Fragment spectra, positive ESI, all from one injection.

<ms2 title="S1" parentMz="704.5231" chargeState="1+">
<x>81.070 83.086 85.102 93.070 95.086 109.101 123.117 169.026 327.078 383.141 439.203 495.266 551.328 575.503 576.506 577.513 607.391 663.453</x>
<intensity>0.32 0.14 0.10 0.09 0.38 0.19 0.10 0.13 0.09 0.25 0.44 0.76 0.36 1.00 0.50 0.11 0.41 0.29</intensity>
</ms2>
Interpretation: Tentatively CCCCC=CCC=CCCCCCCCC(=O)OC(COC(=O)CCCCCCCCCCCCCCCC)COP(=O)(O)OC or a related isomer (C38H71O8P, [M+NH4]+). Likely class: Glycerophospholipids. Estimated probability 0.52. Eluted at 6.0 min.
Fragment ions: m/z 81.070 C6H9+; m/z 83.086 C6H11+; m/z 85.102 C6H13+; m/z 93.070 C7H9+; m/z 95.086 C7H11+; m/z 109.101 C8H13+; m/z 123.117 C9H15+; m/z 169.026 C4H10O5P+; m/z 575.503 C37H67O4+ (loss of CH8NO4P)
Structure candidates for C38H71O8P [M+NH4]+, most likely first: CCCCCC=CCC=CCCCCCCCC(=O)OC(COC(=O)CCCCCCCCCCCCCCC)COP(=O)(O)OC: 0.30; CCCCC=CCC=CCCCCCCCC(=O)OC(COC(=O)CCCCCCCCCCCCCCCC)COP(=O)(O)OC: 0.04; something else: 0.66

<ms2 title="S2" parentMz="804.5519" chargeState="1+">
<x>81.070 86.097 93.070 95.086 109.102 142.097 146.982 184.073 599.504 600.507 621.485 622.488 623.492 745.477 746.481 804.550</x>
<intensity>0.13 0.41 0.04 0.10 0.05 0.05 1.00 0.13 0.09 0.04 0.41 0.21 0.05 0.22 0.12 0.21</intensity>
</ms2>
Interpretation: Tentatively the lipid PC 36:4 (C44H80NO8P, [M+Na]+). Estimated probability 0.59. Eluted at 6.0 min.
Fragment ions: m/z 81.070 C6H9+; m/z 86.097 C5H12N+; m/z 93.070 C7H9+; m/z 95.086 C7H11+; m/z 109.102 C8H13+; m/z 146.982 C2H5NaO4P+; m/z 745.477 C41H71NaO8P+ (loss of C3H9N); m/z 804.550 precursor

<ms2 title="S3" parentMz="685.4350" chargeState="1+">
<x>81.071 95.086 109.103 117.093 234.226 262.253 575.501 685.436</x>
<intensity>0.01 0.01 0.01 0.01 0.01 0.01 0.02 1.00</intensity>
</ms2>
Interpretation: Tentative composition C42H63NaO4P+. This ion alone may not settle the call. Eluted at 6.1 min.

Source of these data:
Organism or sample type: Zea mays
Acquired on: Q-Exactive
Sample: method: Q-Exactive LC-MS/MS; health: healthy
Dataset: 3D-Maize I
